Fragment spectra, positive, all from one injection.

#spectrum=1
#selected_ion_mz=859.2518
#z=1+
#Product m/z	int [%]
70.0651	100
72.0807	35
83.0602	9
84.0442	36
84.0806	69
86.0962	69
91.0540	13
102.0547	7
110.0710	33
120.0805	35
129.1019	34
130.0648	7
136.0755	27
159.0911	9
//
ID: Fragments with one fitting formula: 159.0911 C10H11N2+, 136.0755 C8H10NO+, 130.0648 C9H8N+, 129.1019 C6H13N2O+, 120.0805 C8H10N+, 110.0710 C5H8N3+, 102.0547 C4H8NO2+, 91.0540 C7H7+, 86.0962 C5H12N+, 84.0806 C5H10N+, 84.0442 C4H6NO+, 83.0602 C4H7N2+, 72.0807 C4H10N+, 70.0651 C4H8N+. Possible markers: 136.0755 (tyrosine immonium), 120.0805 (phenylalanine immonium), 110.0710 (histidine immonium). No confident formula. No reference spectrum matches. Eluted at 155 s.

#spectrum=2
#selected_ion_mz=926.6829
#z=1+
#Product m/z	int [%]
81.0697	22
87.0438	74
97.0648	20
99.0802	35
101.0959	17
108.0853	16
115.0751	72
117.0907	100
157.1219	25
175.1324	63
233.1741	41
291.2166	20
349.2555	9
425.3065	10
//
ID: Fragments with one fitting formula: 157.1219 C9H17O2+, 117.0907 C6H13O2+, 115.0751 C6H11O2+, 101.0959 C6H13O+, 99.0802 C6H11O+, 97.0648 C6H9O+, 87.0438 C4H7O2+, 81.0697 C6H9+. No confident formula. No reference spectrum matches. Eluted at 236 s.

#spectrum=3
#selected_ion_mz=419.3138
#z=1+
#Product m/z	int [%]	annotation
50.0305	4
57.0700	51	C4H9+
71.0853	75	C5H11+
85.1008	32	C6H13+
145.1815	3
149.0227	100	C8H5O3+
173.1846	4
249.8687	3
271.0055	4
367.1612	4
//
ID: Likely formula C26H42O4 ([M+H]+, ion C26H43O4+). Likely class: Benzene and substituted derivatives. Eluted at 450 s.
Chance of each structure for C26H42O4 [M+H]+: Diisononyl phthalate, CC(C)CCCCCCOC(=O)c1ccccc1C(=O)OCCCCCCC(C)C (30%); Bis(3,5,5-trimethylhexyl) phthalate, CC(CCOC(=O)c1ccccc1C(=O)OCCC(C)CC(C)(C)C)CC(C)(C)C (5%); bis(2,4-dimethylheptyl) benzene-1,2-dicarboxylate, CCCC(C)CC(C)COC(=O)c1ccccc1C(=O)OCC(C)CC(C)CCC (3%); other (62%)

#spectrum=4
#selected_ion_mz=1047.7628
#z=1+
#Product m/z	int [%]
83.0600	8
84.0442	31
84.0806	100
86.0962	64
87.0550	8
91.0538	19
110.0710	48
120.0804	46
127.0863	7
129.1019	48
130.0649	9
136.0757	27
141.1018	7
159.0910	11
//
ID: Fragments with one fitting formula: 159.0910 C10H11N2+, 141.1018 C7H13N2O+, 136.0757 C8H10NO+, 130.0649 C9H8N+, 129.1019 C6H13N2O+, 127.0863 C6H11N2O+, 120.0804 C8H10N+, 110.0710 C5H8N3+, 91.0538 C7H7+, 87.0550 C3H7N2O+, 86.0962 C5H12N+, 84.0806 C5H10N+, 84.0442 C4H6NO+, 83.0600 C4H7N2+. Possible markers: 136.0757 (tyrosine immonium), 120.0804 (phenylalanine immonium), 110.0710 (histidine immonium). No confident formula. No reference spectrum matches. Eluted at 352 s.

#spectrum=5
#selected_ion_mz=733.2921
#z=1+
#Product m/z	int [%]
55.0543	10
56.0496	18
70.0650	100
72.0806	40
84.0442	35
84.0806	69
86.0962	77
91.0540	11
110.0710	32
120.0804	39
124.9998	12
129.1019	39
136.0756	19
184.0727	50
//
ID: Fragments with one fitting formula: 136.0756 C8H10NO+, 129.1019 C6H13N2O+, 120.0804 C8H10N+, 110.0710 C5H8N3+, 91.0540 C7H7+, 86.0962 C5H12N+, 84.0806 C5H10N+, 84.0442 C4H6NO+, 72.0806 C4H10N+, 70.0650 C4H8N+, 56.0496 C3H6N+, 55.0543 C4H7+. Possible markers: 136.0756 (tyrosine immonium), 120.0804 (phenylalanine immonium), 110.0710 (histidine immonium). No confident formula. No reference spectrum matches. Eluted at 353 s.

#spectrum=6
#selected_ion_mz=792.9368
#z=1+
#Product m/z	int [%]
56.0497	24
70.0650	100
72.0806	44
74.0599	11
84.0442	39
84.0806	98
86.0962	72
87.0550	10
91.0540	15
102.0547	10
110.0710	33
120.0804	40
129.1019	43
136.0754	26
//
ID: Fragments with one fitting formula: 136.0754 C8H10NO+, 129.1019 C6H13N2O+, 120.0804 C8H10N+, 110.0710 C5H8N3+, 102.0547 C4H8NO2+, 91.0540 C7H7+, 87.0550 C3H7N2O+, 86.0962 C5H12N+, 84.0806 C5H10N+, 84.0442 C4H6NO+, 74.0599 C3H8NO+, 72.0806 C4H10N+, 70.0650 C4H8N+, 56.0497 C3H6N+. Possible markers: 136.0754 (tyrosine immonium), 120.0804 (phenylalanine immonium), 110.0710 (histidine immonium). No confident formula. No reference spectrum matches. Eluted at 349 s.

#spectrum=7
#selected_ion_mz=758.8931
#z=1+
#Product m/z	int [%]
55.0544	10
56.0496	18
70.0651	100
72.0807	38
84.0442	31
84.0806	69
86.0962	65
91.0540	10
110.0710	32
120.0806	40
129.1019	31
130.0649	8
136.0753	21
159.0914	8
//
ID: Fragments with one fitting formula: 159.0914 C10H11N2+, 136.0753 C8H10NO+, 130.0649 C9H8N+, 129.1019 C6H13N2O+, 120.0806 C8H10N+, 110.0710 C5H8N3+, 91.0540 C7H7+, 86.0962 C5H12N+, 84.0806 C5H10N+, 84.0442 C4H6NO+, 72.0807 C4H10N+, 70.0651 C4H8N+, 56.0496 C3H6N+, 55.0544 C4H7+. Possible markers: 136.0753 (tyrosine immonium), 120.0806 (phenylalanine immonium), 110.0710 (histidine immonium). No confident formula. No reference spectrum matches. Eluted at 353 s.

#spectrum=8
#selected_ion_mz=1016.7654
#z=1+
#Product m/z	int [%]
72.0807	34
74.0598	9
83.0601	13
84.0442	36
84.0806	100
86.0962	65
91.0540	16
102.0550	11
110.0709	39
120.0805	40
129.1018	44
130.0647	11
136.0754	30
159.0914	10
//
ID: Fragments with one fitting formula: 159.0914 C10H11N2+, 136.0754 C8H10NO+, 130.0647 C9H8N+, 129.1018 C6H13N2O+, 120.0805 C8H10N+, 110.0709 C5H8N3+, 102.0550 C4H8NO2+, 91.0540 C7H7+, 86.0962 C5H12N+, 84.0806 C5H10N+, 84.0442 C4H6NO+, 83.0601 C4H7N2+, 74.0598 C3H8NO+, 72.0807 C4H10N+. Possible markers: 136.0754 (tyrosine immonium), 120.0805 (phenylalanine immonium), 110.0709 (histidine immonium). No confident formula. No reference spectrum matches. Eluted at 354 s.

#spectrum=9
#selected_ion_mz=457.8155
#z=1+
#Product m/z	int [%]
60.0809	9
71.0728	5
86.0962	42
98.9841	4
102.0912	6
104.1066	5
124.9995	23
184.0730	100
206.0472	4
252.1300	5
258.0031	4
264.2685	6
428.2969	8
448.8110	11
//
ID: Fragments with one fitting formula: 104.1066 C5H14NO+, 102.0912 C5H12NO+, 86.0962 C5H12N+, 60.0809 C3H10N+. No confident formula. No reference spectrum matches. Eluted at 341 s.

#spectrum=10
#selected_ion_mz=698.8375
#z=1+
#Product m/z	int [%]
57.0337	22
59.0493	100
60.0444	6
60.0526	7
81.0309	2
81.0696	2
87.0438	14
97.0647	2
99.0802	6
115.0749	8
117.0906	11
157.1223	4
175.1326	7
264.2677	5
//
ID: Fragments with one fitting formula: 117.0906 C6H13O2+, 115.0749 C6H11O2+, 99.0802 C6H11O+, 87.0438 C4H7O2+, 60.0444 C2H6NO+, 59.0493 C3H7O+, 57.0337 C3H5O+. No confident formula. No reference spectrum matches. Eluted at 244 s.

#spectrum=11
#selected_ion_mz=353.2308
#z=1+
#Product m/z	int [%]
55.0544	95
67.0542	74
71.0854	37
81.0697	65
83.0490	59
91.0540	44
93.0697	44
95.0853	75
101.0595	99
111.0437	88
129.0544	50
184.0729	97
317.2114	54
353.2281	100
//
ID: Fragments with one fitting formula: 129.0544 C6H9O3+, 111.0437 C6H7O2+, 101.0595 C5H9O2+, 95.0853 C7H11+, 93.0697 C7H9+, 91.0540 C7H7+, 83.0490 C5H7O+, 81.0697 C6H9+, 71.0854 C5H11+, 67.0542 C5H7+, 55.0544 C4H7+. Possible markers: 91.0540 (benzyl or tropylium). No confident formula. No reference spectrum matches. Eluted at 185 s.

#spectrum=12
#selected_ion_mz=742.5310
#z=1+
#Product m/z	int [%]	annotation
57.0337	28	C3H5O+
57.0700	5	C4H9+
59.0493	100	C3H7O+
81.0696	7	C6H9+
86.0962	13	C5H12N+
87.0438	16	C4H7O2+
89.0594	9
97.0644	5	C6H9O+
99.0803	7	C6H11O+
115.0751	10	C6H11O2+
117.0907	13	C6H13O2+
124.9996	5
175.1322	6	C9H19O3+
184.0728	19
//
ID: Tentative composition C39H78NNaO8P+. Another ion of the same compound would help confirm this. Eluted at 227 s.

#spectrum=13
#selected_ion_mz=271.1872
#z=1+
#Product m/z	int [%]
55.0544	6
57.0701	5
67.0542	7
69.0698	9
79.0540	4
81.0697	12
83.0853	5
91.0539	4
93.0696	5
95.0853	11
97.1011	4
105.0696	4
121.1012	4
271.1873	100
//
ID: Fragments with one fitting formula: 69.0698 C5H9+, 67.0542 C5H7+, 57.0701 C4H9+, 55.0544 C4H7+. No confident formula. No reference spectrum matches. Eluted at 165 s.

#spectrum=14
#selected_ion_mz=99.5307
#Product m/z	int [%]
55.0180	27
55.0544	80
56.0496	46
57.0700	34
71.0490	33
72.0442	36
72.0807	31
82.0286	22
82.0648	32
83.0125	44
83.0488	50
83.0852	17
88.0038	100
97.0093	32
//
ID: No confident formula. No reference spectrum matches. Eluted at 393 s.

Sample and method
Species: Mus musculus
MS platform: Q Exactive
Study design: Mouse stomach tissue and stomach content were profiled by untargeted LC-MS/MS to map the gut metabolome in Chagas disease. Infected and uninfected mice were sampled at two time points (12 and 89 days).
Stomach position: middle
Time: 12 days
Health: uninfected
Method: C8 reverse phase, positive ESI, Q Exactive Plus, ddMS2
Material: stomach tissue
Project: Mice GIMap Stomach Positive
